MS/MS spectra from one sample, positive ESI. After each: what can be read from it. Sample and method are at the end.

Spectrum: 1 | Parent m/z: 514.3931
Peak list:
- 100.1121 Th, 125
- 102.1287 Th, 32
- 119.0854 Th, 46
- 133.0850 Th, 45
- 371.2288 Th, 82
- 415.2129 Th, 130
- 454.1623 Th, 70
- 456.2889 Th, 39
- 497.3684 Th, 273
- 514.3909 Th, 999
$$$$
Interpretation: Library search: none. No formula scored well. Losses from the precursor: NH3 to 497.3684. Low-mass fragments fit 119.0854 C9H11+, 102.1287 C6H16N+, 100.1121 C6H14N+. It comes off at 0.9 min.

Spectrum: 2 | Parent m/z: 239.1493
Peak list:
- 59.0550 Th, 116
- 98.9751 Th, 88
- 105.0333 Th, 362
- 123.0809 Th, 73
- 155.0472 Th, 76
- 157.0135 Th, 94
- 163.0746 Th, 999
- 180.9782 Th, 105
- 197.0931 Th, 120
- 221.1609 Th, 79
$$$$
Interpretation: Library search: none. No formula scored well. It comes off at 0.2 min.

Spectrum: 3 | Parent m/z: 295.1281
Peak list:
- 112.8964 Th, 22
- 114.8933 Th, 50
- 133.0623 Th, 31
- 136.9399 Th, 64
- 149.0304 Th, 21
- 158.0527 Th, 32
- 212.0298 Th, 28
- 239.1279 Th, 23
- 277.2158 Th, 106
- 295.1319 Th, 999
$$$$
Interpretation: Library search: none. No formula scored well. It comes off at 0.5 min.

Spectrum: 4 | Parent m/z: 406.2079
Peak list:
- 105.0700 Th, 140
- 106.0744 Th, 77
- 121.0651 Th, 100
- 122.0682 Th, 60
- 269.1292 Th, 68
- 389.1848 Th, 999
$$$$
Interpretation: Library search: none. Tentative formulas, best first: C22H29N3NaO3+ 0.11. Low-mass fragments fit 105.0700 C8H9+. It comes off at 0.5 min.

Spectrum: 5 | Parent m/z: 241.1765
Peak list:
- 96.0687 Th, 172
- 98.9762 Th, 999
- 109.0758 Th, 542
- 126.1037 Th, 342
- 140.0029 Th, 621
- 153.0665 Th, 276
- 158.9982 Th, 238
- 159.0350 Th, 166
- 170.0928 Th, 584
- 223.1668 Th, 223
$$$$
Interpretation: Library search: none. No formula scored well. Losses from the precursor: H2O to 223.1668. It comes off at 0.5 min.

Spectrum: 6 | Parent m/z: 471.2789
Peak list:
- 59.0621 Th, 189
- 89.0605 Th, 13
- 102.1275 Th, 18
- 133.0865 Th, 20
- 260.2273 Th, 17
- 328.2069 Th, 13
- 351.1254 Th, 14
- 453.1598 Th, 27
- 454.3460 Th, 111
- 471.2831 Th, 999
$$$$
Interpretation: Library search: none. No formula scored well. Low-mass fragments fit 133.0865 C6H13O3+, 102.1275 C6H16N+, 89.0605 C4H9O2+. It comes off at 0.9 min.

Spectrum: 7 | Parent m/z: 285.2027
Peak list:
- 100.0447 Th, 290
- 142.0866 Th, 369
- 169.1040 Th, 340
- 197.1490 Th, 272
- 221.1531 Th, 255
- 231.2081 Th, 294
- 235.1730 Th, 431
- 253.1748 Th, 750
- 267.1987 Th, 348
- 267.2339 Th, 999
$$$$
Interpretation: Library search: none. No formula scored well. It comes off at 0.8 min.

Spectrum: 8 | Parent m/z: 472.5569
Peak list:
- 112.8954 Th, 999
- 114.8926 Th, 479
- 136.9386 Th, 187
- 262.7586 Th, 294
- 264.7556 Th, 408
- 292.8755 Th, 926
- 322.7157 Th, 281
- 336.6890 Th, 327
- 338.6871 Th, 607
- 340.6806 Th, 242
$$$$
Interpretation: Reads as inorganic or metal-containing ion. Estimated probability 0.80. It comes off at 0.4 min.

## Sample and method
Sample origin: Mus musculus
Study design: Tibialis anterior muscle from wild type mice and mdx/mTR mice, a model of muscular dystrophy, was profiled by metabolomics and shotgun lipidomics. The two genotype groups (6 mice each) are compared.
Method: positive mode
Health: muscular dystrophy model
Genotype: mdx/mTR mutant
Material: tibialis anterior skeletal muscle
Project: Metabolomics Workbench ST000753 - GNPS - Comparison of the metabolome and lipidome of wild type and mdx/mTR mice
MassIVE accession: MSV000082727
